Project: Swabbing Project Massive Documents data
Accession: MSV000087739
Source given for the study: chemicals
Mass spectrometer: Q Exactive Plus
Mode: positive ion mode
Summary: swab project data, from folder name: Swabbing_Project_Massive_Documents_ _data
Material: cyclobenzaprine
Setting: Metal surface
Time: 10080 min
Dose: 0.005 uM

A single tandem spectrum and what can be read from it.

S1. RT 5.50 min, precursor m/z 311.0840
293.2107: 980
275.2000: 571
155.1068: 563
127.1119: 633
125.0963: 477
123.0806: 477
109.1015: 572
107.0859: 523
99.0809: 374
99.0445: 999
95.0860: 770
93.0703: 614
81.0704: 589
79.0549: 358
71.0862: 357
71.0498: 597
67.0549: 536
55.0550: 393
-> Low-mass fragments fit 109.1015 C8H13+, 107.0859 C8H11+, 95.0860 C7H11+, 93.0703 C7H9+, 81.0704 C6H9+, 79.0549 C6H7+, 71.0862 C5H11+, 71.0498 C4H7O+, 67.0549 C5H7+, 55.0550 C4H7+.
